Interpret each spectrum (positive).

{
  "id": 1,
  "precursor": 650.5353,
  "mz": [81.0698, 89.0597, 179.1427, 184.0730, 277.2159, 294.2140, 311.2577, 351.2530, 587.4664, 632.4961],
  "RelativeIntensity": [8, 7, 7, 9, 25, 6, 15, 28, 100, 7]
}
Ion C39H72NO6+, likely [M+NH4]+ of C39H68O6; structure open. Confidence 0.70. Eluted at 271 s. Collision energy 35.
Peaks: 81.0698 C6H9+ | 179.1427 C12H19O+ | 277.2159 C18H29O2+ | 311.2577 C19H35O3+ | 351.2530 C21H35O4+ | 587.4664 C37H63O5+

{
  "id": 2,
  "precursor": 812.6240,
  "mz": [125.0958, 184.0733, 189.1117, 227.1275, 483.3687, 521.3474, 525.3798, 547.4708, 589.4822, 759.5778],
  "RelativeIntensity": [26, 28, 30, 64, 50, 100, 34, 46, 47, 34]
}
Best ion formula, uncertain: C46H86NO10+. A better scan would help confirm this. Confidence 0.78. Eluted at 271 s. Collision energy 35.
Peaks: 125.0958 C8H13O+ | 184.0733 C9H12O4+• | 189.1117 C9H17O4+ | 227.1275 C12H19O4+ | 483.3687 C28H51O6+ | 547.4708 C35H63O4+ | 589.4822 C37H65O5+ | 759.5778 C46H79O8+

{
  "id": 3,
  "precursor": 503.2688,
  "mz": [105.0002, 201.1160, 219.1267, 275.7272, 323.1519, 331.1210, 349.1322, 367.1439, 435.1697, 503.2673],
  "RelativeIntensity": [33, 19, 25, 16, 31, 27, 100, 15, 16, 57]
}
Formula candidates: C26H39N4O4S+, score 0.13. Eluted at 271 s. Collision energy 35.

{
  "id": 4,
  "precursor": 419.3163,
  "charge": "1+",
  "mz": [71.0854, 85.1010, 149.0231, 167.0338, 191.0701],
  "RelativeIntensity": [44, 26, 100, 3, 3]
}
Ion C26H43O4+, likely [M+H]+ of C26H42O4; structure open. Confidence 0.97. Eluted at 271 s. Collision energy 35.
Peaks: 71.0854 C5H11+ | 85.1010 C6H13+ | 149.0231 C8H5O3+
Structure candidates for C26H42O4 [M+H]+, most likely first: Diisononyl phthalate, CC(C)CCCCCCOC(=O)c1ccccc1C(=O)OCCCCCCC(C)C: 30% | Bis(3,5,5-trimethylhexyl) phthalate, CC(CCOC(=O)c1ccccc1C(=O)OCCC(C)CC(C)(C)C)CC(C)(C)C: 5% | bis(2,4-dimethylheptyl) benzene-1,2-dicarboxylate, CCCC(C)CC(C)COC(=O)c1ccccc1C(=O)OCC(C)CC(C)CCC: 3% | other: 62%

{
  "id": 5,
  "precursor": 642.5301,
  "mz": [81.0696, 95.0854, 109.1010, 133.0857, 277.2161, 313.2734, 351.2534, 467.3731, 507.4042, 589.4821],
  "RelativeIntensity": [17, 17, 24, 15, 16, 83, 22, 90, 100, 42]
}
Best ion formula, uncertain: C37H72NO7+. Confidence 0.77. Eluted at 271 s. Collision energy 35.
Peaks: 81.0696 C6H9+ | 95.0854 C7H11+ | 109.1010 C8H13+ | 277.2161 C18H29O2+ | 313.2734 C19H37O3+ | 351.2534 C21H35O4+ | 467.3731 C28H51O5+ | 589.4821 C37H65O5+

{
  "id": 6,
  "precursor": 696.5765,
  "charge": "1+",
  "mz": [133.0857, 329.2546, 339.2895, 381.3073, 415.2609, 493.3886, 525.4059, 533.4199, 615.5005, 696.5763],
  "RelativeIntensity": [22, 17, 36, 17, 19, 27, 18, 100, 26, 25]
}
Best ion formula, uncertain: C41H78NO7+. A better scan would help confirm this. Eluted at 272 s. Collision energy 35.

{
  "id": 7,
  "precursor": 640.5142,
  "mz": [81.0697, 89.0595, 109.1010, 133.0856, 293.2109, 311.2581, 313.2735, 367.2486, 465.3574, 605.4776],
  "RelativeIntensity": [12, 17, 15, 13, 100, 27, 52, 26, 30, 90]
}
Ion C37H70NO7+, likely [M+NH4]+ of C37H66O7; structure open. Confidence 0.86. Eluted at 272 s. Collision energy 35.
Peaks: 81.0697 C6H9+ | 109.1010 C8H13+ | 293.2109 C18H29O3+ | 311.2581 C19H35O3+ | 313.2735 C19H37O3+ | 367.2486 C21H35O5+ | 465.3574 C28H49O5+ | 605.4776 C37H65O6+

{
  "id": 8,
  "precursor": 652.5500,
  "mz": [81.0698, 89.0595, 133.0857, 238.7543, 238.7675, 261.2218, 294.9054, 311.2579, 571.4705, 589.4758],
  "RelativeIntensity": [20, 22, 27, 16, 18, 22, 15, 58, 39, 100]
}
Ion formula C39H74NO6+; adduct and structure open. Confidence 0.96. Eluted at 272 s. Collision energy 35.
Peaks: 81.0698 C6H9+ | 261.2218 C18H29O+ | 311.2579 C19H35O3+ | 571.4705 C37H63O4+

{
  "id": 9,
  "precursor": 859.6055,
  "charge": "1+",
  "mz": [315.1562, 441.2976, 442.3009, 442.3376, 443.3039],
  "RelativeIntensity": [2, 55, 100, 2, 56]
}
Ion formula C52H84NaO8+; adduct and structure open. A better scan would help confirm this. Eluted at 272 s. Collision energy 35.

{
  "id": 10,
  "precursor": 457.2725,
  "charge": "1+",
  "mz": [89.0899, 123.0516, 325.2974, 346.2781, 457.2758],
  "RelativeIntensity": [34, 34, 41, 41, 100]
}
Best ion formula, uncertain: C26H42KO4+. Another ion of the same compound would help confirm this. Eluted at 273 s. Collision energy 35.

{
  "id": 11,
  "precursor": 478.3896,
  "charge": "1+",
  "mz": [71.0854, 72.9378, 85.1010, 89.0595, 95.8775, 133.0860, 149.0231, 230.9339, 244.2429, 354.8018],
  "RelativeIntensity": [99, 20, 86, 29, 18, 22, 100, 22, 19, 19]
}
Ion formula C29H52NO4+; adduct and structure open. A better scan would help confirm this. Confidence 0.96. Eluted at 273 s. Collision energy 35.
Peaks: 71.0854 C5H11+ | 85.1010 C6H13+ | 149.0231 C8H5O3+
Structure candidates for C29H48O4 [M+NH4]+, most likely first: 1-O-decyl 2-O-undecyl benzene-1,2-dicarboxylate, CCCCCCCCCCCOC(=O)c1ccccc1C(=O)OCCCCCCCCCC: 20% | 2-(3,18-dimethylnonadecan-4-yloxycarbonyl)benzoic acid, CCC(C)C(CCCCCCCCCCCCCC(C)C)OC(=O)c1ccccc1C(=O)O: 7% | 2-(19-methylicosan-5-yloxycarbonyl)benzoic acid, CCCCC(CCCCCCCCCCCCCC(C)C)OC(=O)c1ccccc1C(=O)O: 6% | CC(C)CCCCCCCCCCOC(=O)c1ccccc1C(=O)OCCCCCC(C)C: 6% | 2-(3-methylicosan-4-yloxycarbonyl)benzoic acid, CCCCCCCCCCCCCCCCC(OC(=O)c1ccccc1C(=O)O)C(C)CC: 5% | other: 56%

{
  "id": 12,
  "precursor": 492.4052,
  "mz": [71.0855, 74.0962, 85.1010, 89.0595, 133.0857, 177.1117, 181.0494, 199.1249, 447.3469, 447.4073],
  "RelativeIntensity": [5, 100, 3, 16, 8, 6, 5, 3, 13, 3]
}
Best ion formula, uncertain: C30H54NO4+. The call may need more than this one scan. Confidence 0.52. Eluted at 273 s. Collision energy 35.
Peaks: 71.0855 C5H11+ | 181.0494 C9H9O4+ | 447.3469 C28H47O4+

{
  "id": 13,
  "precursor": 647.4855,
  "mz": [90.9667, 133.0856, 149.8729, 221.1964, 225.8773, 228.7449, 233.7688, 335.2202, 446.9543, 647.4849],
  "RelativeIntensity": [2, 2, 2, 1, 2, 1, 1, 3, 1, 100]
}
Best ion formula, uncertain: C37H68NaO7+. A better scan would help confirm this. Eluted at 274 s. Collision energy 35.

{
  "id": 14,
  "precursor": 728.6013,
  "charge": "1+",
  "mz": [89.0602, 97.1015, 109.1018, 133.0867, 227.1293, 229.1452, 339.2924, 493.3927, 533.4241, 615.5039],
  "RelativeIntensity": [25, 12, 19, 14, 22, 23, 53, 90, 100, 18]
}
Low-mass fragments fit 97.1015 C7H13+, 89.0602 C4H9O2+. Often a marker: 89.0602 (polyethylene glycol unit); isomers are possible. Eluted at 274 s. Collision energy 35.

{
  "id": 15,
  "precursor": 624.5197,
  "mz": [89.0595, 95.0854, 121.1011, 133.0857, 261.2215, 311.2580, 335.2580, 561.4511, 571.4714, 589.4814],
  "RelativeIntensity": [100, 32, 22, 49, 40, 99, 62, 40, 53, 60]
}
Best ion formula, uncertain: C37H70NO6+. The spectrum may be mixed. Eluted at 274 s. Collision energy 35.
Peaks: 95.0854 C7H11+ | 121.1011 C9H13+ | 261.2215 C18H29O+ | 311.2580 C19H35O3+ | 335.2580 C21H35O3+ | 561.4511 C35H61O5+ | 571.4714 C37H63O4+ | 589.4814 C37H65O5+

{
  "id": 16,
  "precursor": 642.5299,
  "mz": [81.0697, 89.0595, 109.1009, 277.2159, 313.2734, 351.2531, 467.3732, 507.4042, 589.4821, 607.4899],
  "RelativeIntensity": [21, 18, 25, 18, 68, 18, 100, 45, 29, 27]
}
Best ion formula, uncertain: C37H72NO7+. Eluted at 275 s. Collision energy 35.
Peaks: 81.0697 C6H9+ | 109.1009 C8H13+ | 277.2159 C18H29O2+ | 313.2734 C19H37O3+ | 351.2531 C21H35O4+ | 467.3732 C28H51O5+ | 589.4821 C37H65O5+ | 607.4899 C37H67O6+

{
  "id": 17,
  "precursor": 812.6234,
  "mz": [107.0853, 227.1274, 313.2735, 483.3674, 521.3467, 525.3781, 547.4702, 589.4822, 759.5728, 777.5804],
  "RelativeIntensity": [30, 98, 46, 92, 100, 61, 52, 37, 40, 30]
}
Best ion formula, uncertain: C46H86NO10+. Confidence 0.80. Eluted at 275 s. Collision energy 35.
Peaks: 107.0853 C8H11+ | 227.1274 C12H19O4+ | 313.2735 C19H37O3+ | 483.3674 C28H51O6+ | 525.3781 C30H53O7+ | 547.4702 C35H63O4+ | 589.4822 C37H65O5+ | 759.5728 C46H79O8+

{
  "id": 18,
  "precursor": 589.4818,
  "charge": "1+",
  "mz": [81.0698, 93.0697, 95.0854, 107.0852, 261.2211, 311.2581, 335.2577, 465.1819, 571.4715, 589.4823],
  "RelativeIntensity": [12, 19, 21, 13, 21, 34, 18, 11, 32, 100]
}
Ion C37H65O5+, likely [M+H]+ of C37H64O5; structure open. Class: Glycerolipids. Confidence 0.85. Eluted at 275 s. Collision energy 35.
Peaks: 81.0698 C6H9+ | 93.0697 C7H9+ | 95.0854 C7H11+ | 107.0852 C8H11+ | 261.2211 C18H29O+ | 311.2581 C19H35O3+ | 335.2577 C21H35O3+ | 571.4715 C37H63O4+ | 589.4823 C37H65O5+ (precursor)

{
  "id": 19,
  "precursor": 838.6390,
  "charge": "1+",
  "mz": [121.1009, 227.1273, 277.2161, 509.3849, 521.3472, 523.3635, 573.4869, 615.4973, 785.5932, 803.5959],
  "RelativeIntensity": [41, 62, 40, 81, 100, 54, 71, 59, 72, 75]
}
Low-mass fragments fit 121.1009 C9H13+. Eluted at 275 s. Collision energy 35.

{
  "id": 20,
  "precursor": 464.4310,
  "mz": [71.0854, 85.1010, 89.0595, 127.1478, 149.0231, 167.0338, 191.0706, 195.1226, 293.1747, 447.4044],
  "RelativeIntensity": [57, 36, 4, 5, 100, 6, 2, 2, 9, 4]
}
Ion formula C26H58NO5+; adduct and structure open. A better scan would help confirm this. The spectrum may be mixed. Eluted at 275 s. Collision energy 35.

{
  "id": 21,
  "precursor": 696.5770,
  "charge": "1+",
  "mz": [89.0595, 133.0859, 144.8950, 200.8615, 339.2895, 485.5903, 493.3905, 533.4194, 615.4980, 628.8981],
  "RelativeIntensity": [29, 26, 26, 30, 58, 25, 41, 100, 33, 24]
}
Best ion formula, uncertain: C41H78NO7+. A better scan would help confirm this. Some main peaks are unassigned, so the spectrum may be mixed. Eluted at 275 s. Collision energy 35.

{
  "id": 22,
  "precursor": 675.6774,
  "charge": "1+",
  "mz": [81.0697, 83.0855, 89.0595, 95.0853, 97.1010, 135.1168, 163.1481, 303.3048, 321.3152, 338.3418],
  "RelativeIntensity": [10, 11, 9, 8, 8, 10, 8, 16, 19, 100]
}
Ion formula C44H87N2O2+; adduct and structure open. A better scan would help confirm this. Confidence 0.97. Eluted at 276 s. Collision energy 35.
Peaks: 81.0697 C6H9+ | 83.0855 C6H11+ | 95.0853 C7H11+ | 97.1010 C7H13+ | 135.1168 C10H15+ | 163.1481 C12H19+ | 303.3048 C22H39+ | 321.3152 C22H41O+ | 338.3418 C22H44NO+

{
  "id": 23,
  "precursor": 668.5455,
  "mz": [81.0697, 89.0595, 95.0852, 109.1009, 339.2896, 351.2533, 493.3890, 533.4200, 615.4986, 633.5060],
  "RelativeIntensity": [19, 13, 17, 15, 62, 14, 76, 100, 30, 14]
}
Best ion formula, uncertain: C39H74NO7+. A better scan would help confirm this. Confidence 0.75. Eluted at 276 s. Collision energy 35.
Peaks: 81.0697 C6H9+ | 95.0852 C7H11+ | 109.1009 C8H13+ | 339.2896 C21H39O3+ | 351.2533 C21H35O4+ | 493.3890 C30H53O5+ | 615.4986 C39H67O5+ | 633.5060 C39H69O6+

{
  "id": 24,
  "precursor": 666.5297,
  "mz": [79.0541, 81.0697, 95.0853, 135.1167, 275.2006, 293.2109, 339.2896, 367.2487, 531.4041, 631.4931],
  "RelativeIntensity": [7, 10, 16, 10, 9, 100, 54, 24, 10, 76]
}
Ion C39H72NO7+, likely [M+NH4]+ of C39H68O7; structure open. Confidence 0.82. Eluted at 276 s. Collision energy 35.
Peaks: 79.0541 C6H7+ | 81.0697 C6H9+ | 95.0853 C7H11+ | 135.1167 C10H15+ | 275.2006 C18H27O2+ | 293.2109 C18H29O3+ | 339.2896 C21H39O3+ | 631.4931 C39H67O6+

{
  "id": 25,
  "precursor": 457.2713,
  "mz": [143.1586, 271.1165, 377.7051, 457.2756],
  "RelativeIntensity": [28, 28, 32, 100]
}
Ion formula C26H42KO4+; adduct and structure open. Another ion of the same compound would help confirm this. Eluted at 276 s. Collision energy 35.

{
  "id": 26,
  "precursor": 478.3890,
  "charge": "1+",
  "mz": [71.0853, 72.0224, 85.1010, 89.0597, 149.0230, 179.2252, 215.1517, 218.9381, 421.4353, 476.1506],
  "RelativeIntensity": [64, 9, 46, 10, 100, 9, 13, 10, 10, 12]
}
Ion C29H52NO4+, likely [M+NH4]+ of C29H48O4; structure open. Class: Benzene and substituted derivatives. A better scan would help confirm this. Confidence 0.86. Eluted at 276 s. Collision energy 35.
Peaks: 71.0853 C5H11+ | 85.1010 C6H13+ | 149.0230 C8H5O3+
Structure candidates for C29H48O4 [M+NH4]+, most likely first: 1-O-decyl 2-O-undecyl benzene-1,2-dicarboxylate, CCCCCCCCCCCOC(=O)c1ccccc1C(=O)OCCCCCCCCCC: 14% | CC(C)CCCCCCCCOC(=O)c1ccccc1C(=O)OCCCCCCCC(C)C: 4% | other: 82%

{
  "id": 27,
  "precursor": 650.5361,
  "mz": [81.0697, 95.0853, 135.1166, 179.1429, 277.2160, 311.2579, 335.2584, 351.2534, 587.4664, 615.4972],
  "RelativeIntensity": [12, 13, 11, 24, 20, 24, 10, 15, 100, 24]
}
Ion C39H72NO6+, likely [M+NH4]+ of C39H68O6; structure open. Class: Glycerolipids. Confidence 0.75. Eluted at 276 s. Collision energy 35.
Peaks: 81.0697 C6H9+ | 95.0853 C7H11+ | 135.1166 C10H15+ | 179.1429 C12H19O+ | 277.2160 C18H29O2+ | 311.2579 C19H35O3+ | 335.2584 C21H35O3+ | 351.2534 C21H35O4+ | 587.4664 C37H63O5+ | 615.4972 C39H67O5+

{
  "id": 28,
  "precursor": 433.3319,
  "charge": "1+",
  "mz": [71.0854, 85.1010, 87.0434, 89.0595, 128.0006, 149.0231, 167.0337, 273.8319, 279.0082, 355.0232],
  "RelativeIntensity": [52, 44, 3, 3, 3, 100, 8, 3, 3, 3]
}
Ion C27H45O4+, likely [M+H]+ of C27H44O4; structure open. Class: Benzene and substituted derivatives. Confidence 0.88. Eluted at 277 s. Collision energy 35.
Peaks: 71.0854 C5H11+ | 85.1010 C6H13+ | 149.0231 C8H5O3+ | 167.0337 C8H7O4+
Structure candidates for C27H44O4 [M+H]+, most likely first: CC(C)CCCCCCCOC(=O)c1ccccc1C(=O)OCCCCCCC(C)C: 14% | 2-O-decyl 1-O-nonyl benzene-1,2-dicarboxylate, CCCCCCCCCCOC(=O)c1ccccc1C(=O)OCCCCCCCCC: 9% | other: 77%

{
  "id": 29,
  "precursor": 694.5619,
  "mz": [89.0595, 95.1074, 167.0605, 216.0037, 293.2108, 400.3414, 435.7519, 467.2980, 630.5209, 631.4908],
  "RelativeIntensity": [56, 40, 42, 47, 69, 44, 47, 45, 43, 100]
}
Best ion formula, uncertain: C41H76NO7+. Another ion of the same compound would help confirm this. Confidence 0.55. Eluted at 277 s. Collision energy 35.
Peaks: 293.2108 C18H29O3+ | 400.3414 C23H46NO4+ | 467.2980 C26H43O7+ | 630.5209 C40H70O5+• | 631.4908 C39H67O6+

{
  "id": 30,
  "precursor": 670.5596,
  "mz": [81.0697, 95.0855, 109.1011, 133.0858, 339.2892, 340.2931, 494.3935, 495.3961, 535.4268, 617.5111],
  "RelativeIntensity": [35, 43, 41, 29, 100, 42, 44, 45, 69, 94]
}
Best ion formula, uncertain: C39H76NO7+. Eluted at 277 s. Collision energy 35.
Peaks: 81.0697 C6H9+ | 95.0855 C7H11+ | 109.1011 C8H13+ | 339.2892 C21H39O3+ | 617.5111 C39H69O5+

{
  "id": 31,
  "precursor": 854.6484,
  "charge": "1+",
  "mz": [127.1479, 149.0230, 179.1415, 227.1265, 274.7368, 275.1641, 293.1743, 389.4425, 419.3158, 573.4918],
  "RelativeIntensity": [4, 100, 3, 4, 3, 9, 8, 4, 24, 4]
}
[2M+NH4]+ of C26H42O4; a weak lead is Diisononyl phthalate, CC(C)CCCCCCOC(=O)c1ccccc1C(=O)OCCCCCCC(C)C or something close to it. Another ion of the same compound would help confirm this. Confidence 0.52. Eluted at 277 s. Collision energy 35.
Peaks: 127.1479 C9H19+ | 149.0230 C8H5O3+ | 227.1265 C12H19O4+ | 275.1641 C17H23O3+ | 293.1743 C17H25O4+ | 419.3158 C26H43O4+

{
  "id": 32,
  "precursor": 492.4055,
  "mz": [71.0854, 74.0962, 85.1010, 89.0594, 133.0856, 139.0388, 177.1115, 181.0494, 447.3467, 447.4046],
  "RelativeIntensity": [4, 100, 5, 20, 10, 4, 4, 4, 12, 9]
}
Low-mass fragments fit 133.0856 C6H13O3+, 89.0594 C4H9O2+, 74.0962 C4H12N+. Often a marker: 89.0594 (polyethylene glycol unit); isomers are possible. The spectrum may be mixed. Eluted at 277 s. Collision energy 35.

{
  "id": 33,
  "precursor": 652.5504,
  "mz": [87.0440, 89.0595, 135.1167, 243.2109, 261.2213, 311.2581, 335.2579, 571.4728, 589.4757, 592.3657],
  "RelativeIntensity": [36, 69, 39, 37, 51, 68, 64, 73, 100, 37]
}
Ion formula C39H74NO6+; adduct and structure open. Confidence 0.96. Eluted at 278 s. Collision energy 35.
Peaks: 87.0440 C4H7O2+ | 135.1167 C10H15+ | 243.2109 C18H27+ | 261.2213 C18H29O+ | 311.2581 C19H35O3+ | 335.2579 C21H35O3+ | 571.4728 C37H63O4+

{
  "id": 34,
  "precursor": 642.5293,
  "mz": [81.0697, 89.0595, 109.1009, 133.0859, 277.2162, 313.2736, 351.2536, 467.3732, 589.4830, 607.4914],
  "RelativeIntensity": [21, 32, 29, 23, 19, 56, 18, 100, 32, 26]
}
Ion C37H72NO7+, likely [M+NH4]+ of C37H68O7; structure open. Confidence 0.72. The spectrum may be mixed. Eluted at 278 s. Collision energy 35.
Peaks: 81.0697 C6H9+ | 109.1009 C8H13+ | 277.2162 C18H29O2+ | 313.2736 C19H37O3+ | 351.2536 C21H35O4+ | 467.3732 C28H51O5+ | 589.4830 C37H65O5+ | 607.4914 C37H67O6+

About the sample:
Organism: Homo sapiens
Acquired on: Obitrap ID-X Tribrid
Sample: clinical group: deceased body donor; material: tibial bone; time: 2-10 days (fresh, pre-placement); method: reversed-phase C18, positive ESI, lipidomics; decomposition stage: Fresh
Study: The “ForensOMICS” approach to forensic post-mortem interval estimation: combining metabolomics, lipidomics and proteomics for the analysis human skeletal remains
